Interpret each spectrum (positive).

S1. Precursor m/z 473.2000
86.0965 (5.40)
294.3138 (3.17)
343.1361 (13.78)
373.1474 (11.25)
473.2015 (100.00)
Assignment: Best ion formula, uncertain: C24H27F2N4O4+. It comes off at 461 s.
Ranked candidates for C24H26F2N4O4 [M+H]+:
0.37 Cc1cc(-c2cc(OC(F)F)cc(C3=CCOCC3)n2)c2cc(NC(=O)OC(C)(C)C)ncn12
0.63 other
Assigned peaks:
86.0965 C5H12N+
473.2015 C24H27F2N4O4+ (precursor)

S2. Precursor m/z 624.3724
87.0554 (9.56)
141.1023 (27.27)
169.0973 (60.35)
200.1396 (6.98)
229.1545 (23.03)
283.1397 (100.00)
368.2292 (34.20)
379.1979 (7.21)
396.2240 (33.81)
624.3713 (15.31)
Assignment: Best ion formula, uncertain: C32H51N5NaO6+. It comes off at 460 s.
Assigned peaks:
87.0554 C3H7N2O+
141.1023 C7H13N2O+
169.0973 C8H13N2O2+
200.1396 C9H18N3O2+
229.1545 C11H21N2O3+
283.1397 C12H19N4O4+
624.3713 C32H51N5NaO6+ (precursor)

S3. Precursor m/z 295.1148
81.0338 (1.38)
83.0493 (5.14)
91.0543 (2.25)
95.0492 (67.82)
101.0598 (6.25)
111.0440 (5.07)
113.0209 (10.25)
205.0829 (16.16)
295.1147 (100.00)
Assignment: Best ion formula, uncertain: C13H20NaO6+. It comes off at 457 s.
Assigned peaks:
83.0493 C5H7O+
95.0492 C6H7O+
101.0598 C5H9O2+ (loss of C8H11NaO4)
111.0440 C6H7O2+ (loss of C7H13NaO4)
113.0209 C3H6NaO3+ (loss of C10H14O3)
205.0829 C10H14NaO3+ (loss of C3H6O3)
295.1147 C13H20NaO6+ (precursor)

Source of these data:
Source: Serratia plymuthica
Mass spectrometer: Q-Exactive
Study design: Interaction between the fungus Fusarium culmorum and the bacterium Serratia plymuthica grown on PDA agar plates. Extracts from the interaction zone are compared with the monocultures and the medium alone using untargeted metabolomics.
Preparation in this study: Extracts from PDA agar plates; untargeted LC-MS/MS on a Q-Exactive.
Treatment: monoculture
Medium: PDA agar
Study: Fusarium - Serratia Interaction
Keywords: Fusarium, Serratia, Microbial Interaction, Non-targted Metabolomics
